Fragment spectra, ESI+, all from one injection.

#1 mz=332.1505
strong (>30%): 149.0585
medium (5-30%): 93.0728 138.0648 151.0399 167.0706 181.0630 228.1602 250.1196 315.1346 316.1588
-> Tentative composition C18H22NO5+. This scan alone may not settle the call. Eluted at 124 s.

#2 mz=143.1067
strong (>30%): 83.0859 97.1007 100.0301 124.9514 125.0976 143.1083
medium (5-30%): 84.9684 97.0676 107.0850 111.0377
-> Precursor loses 2 H2O to 107.0850, CH2O2 to 97.1007, C2H4O2 to 83.0859. Low-mass fragments fit 97.1007 C7H13+, 83.0859 C6H11+. Eluted at 101 s.

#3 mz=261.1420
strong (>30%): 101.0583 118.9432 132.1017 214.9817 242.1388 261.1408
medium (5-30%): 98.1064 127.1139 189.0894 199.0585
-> Low-mass fragments fit 132.1017 C6H14NO2+. Eluted at 108 s.

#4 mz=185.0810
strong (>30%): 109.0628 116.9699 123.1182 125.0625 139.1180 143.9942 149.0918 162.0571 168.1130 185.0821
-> Composition C9H13O4+; not identified further. This scan alone may not settle the call. Much of the strong signal is not assigned to this ion. Eluted at 140 s.

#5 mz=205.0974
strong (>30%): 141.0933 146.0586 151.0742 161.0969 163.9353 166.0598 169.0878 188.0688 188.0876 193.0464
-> Likely formula C11H12N2O2 ([M+H]+, ion C11H13N2O2+). Much of the strong signal is not assigned to this ion. Eluted at 102 s.

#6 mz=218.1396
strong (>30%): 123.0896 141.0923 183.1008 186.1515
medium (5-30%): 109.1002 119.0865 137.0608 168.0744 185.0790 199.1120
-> Composition C10H20NO4+; not identified further. This scan alone may not settle the call. Eluted at 132 s.

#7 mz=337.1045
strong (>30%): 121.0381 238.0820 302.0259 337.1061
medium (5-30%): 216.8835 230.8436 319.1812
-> Tentative composition C18H18NaO5+. This ion alone may not settle the call. Eluted at 100 s.

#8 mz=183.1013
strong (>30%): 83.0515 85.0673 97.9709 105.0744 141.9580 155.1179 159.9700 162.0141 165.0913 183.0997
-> Precursor loses H2O to 165.0913. Low-mass fragments fit 165.0913 C10H13O2+. Eluted at 125 s.

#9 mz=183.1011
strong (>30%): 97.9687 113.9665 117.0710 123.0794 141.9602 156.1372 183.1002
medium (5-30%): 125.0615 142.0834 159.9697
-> Composition C10H15O3+; not identified further. This scan alone may not settle the call. Much of the strong signal is not assigned to this ion. Eluted at 128 s.

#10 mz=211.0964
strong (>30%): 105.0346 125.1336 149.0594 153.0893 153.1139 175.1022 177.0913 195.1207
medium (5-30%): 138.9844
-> [M+H]+ of C11H14O4; best candidate, uncertain: 2-(2-Hydroxyethoxy)ethyl benzoate, O=C(OCCOCCO)c1ccccc1. Much of the strong signal is not assigned to this ion. Eluted at 97 s.

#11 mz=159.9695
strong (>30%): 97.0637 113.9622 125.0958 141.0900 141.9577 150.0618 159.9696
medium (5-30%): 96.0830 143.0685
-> Precursor loses H2O to 141.9577. Eluted at 106 s.

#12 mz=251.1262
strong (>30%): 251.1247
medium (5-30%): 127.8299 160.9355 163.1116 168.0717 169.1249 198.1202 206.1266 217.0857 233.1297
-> Tentative composition C12H20NaO4+. This scan alone may not settle the call. Eluted at 146 s.

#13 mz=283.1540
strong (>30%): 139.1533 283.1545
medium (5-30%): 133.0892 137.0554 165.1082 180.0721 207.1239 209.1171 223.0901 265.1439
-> Precursor loses H2O to 265.1439. Eluted at 133 s.

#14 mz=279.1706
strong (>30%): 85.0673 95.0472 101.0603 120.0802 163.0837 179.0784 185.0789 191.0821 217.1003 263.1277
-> Low-mass fragments fit 120.0802 C8H10N+, 101.0603 C5H9O2+. Eluted at 154 s.

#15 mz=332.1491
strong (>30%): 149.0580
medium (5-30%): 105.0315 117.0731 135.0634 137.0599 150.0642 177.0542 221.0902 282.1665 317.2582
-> Tentative composition C18H22NO5+. This scan alone may not settle the call. Much of the strong signal is not assigned to this ion. Eluted at 120 s.

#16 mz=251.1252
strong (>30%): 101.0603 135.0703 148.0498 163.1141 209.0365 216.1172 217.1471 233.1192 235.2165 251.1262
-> Tentative composition C12H20NaO4+. This scan alone may not settle the call. Much of the strong signal is not assigned to this ion. Eluted at 138 s.

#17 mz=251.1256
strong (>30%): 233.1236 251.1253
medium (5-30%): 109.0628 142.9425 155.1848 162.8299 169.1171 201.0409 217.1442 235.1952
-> Tentative composition C12H20NaO4+. This ion alone may not settle the call. Much of the strong signal is not assigned to this ion. Eluted at 149 s.

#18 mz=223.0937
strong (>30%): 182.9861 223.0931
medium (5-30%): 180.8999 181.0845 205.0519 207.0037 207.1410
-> Tentative composition C10H16NaO4+. This ion alone may not settle the call. Eluted at 126 s.

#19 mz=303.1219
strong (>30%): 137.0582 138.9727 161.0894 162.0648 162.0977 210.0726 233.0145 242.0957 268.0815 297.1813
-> Tentative composition C17H19O5+. This scan alone may not settle the call. Much of the strong signal is not assigned to this ion. Eluted at 137 s.

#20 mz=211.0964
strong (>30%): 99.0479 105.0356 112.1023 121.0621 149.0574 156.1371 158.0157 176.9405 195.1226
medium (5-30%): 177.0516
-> Tentative composition C11H15O4+. This scan alone may not settle the call. Much of the strong signal is not assigned to this ion. Eluted at 119 s.

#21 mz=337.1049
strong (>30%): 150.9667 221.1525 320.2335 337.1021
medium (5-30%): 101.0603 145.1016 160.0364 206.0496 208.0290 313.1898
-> Low-mass fragments fit 145.1016 C11H13+, 101.0603 C5H9O2+. Eluted at 131 s.

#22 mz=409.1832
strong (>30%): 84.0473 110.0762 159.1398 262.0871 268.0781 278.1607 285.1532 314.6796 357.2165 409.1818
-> Tentative composition C19H30NaO8+. This ion alone may not settle the call. Much of the strong signal is not assigned to this ion. Eluted at 149 s.

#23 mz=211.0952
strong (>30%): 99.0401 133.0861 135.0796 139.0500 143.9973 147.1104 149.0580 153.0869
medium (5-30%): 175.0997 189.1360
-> Low-mass fragments fit 139.0500 C6H7N2O2+, 133.0861 C6H13O3+. Eluted at 113 s.

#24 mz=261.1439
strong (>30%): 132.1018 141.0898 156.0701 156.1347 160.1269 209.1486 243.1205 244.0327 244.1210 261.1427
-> Precursor loses C5H7NO3 to 132.1018. Low-mass fragments fit 132.1018 C6H14NO2+. Eluted at 110 s.

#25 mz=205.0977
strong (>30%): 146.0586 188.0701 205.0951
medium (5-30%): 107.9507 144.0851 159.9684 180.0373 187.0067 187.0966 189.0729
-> Likely formula C11H12N2O2 ([M+H]+, ion C11H13N2O2+). Eluted at 99 s.

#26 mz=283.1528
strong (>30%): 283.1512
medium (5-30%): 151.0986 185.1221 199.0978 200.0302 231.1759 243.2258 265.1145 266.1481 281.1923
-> Unassigned. Eluted at 153 s.

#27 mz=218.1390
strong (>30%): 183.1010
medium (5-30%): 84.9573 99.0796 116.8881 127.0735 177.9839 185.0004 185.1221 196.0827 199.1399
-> Tentative composition C10H20NO4+. Eluted at 124 s.

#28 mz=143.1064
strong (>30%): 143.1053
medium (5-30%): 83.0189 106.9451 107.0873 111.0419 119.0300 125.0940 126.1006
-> Likely formula C8H14O2 ([M+H]+, ion C8H15O2+). Eluted at 103 s.

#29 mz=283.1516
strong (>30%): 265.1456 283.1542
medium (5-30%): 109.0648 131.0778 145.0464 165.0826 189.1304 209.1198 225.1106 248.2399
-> No annotation. Eluted at 151 s.

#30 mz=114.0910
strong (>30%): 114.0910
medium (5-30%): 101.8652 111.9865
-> Composition C6H12NO+; not identified further. This scan alone may not settle the call. Eluted at 119 s.

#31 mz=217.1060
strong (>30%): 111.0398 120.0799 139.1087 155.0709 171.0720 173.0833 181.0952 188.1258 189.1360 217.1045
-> Tentative composition C9H14N4NaO+. This spectrum alone may not be enough to confirm it. Eluted at 146 s.

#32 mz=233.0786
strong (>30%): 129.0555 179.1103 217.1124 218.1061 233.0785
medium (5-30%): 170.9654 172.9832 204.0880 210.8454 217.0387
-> Tentative composition C11H14NaO4+. This ion alone may not settle the call. Much of the strong signal is not assigned to this ion. Eluted at 97 s.

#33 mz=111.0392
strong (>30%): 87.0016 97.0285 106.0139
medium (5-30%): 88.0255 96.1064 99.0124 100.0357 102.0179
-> No confident match or formula. Eluted at 101 s.

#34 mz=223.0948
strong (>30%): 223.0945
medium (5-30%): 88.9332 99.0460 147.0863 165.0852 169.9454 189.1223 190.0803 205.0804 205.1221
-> Tentative composition C10H16NaO4+. This ion alone may not settle the call. Eluted at 125 s.

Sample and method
Species: Homo sapiens
MS platform: maXis
Study design: Skin swabs from a single volunteer were collected at psoriasis lesions and at nearby healthy skin to compare skin metabolites. The design is a pilot observational comparison of lesional versus healthy skin, with blanks and empty swabs.
Material: skin swab
Method: C18 reverse phase, ESI positive, maXis
Extract: ethanol-water (1:1)
Clinical group: psoriasis
Dataset: Metabolites of psoriasis vs healthy skin Pilot study
